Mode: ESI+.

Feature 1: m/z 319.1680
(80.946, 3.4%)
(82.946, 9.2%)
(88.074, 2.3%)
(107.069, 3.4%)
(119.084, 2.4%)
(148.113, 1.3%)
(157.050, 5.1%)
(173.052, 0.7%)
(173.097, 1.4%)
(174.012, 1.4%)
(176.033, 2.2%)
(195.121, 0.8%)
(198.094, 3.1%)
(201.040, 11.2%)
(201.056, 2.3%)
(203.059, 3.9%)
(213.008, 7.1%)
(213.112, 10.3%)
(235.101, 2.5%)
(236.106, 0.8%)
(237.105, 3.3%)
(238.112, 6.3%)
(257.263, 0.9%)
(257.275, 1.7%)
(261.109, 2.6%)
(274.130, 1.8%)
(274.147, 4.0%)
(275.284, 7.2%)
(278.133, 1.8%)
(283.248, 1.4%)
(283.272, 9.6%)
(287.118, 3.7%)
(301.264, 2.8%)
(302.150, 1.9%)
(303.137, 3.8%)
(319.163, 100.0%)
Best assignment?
Precursor loses CH3NO to 274.147. Low-mass fragments fit 148.113 C10H14N+. No confident formula. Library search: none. Retention time: 2334 s.

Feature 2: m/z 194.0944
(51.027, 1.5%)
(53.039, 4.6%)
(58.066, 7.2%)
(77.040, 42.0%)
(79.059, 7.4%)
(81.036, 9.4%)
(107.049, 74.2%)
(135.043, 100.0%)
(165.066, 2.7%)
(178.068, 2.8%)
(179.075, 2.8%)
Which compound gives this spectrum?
C9H12N3O2+; most likely C9H11N3O2 as [M+H]+. No structure assigned. Retention time: 2338 s.
Peaks: 107.049 C7H7O+ (loss of C2H5N3O); 58.066 C3H8N+; 53.039 C4H5+
Ranked candidates for C9H11N3O2 [M+H]+: 4-[(diaminomethylideneamino)methyl]benzoic acid, NC(N)=NCc1ccc(C(=O)O)cc1 (0.11); other (0.89)

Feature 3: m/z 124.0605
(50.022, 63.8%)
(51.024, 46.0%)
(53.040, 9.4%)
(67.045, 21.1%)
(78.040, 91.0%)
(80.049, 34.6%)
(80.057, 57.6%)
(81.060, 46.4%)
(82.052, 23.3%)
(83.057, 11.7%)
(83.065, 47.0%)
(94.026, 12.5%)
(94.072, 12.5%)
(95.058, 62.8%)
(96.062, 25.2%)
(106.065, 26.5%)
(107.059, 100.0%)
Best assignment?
Best ion formula, uncertain: C3H10NO4+. Retention time: 2342 s.

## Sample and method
Source given for the study: vinegar
Acquired on: Agilent 5977B,  TripleTOF5600
Material: commercial vinegar
Project: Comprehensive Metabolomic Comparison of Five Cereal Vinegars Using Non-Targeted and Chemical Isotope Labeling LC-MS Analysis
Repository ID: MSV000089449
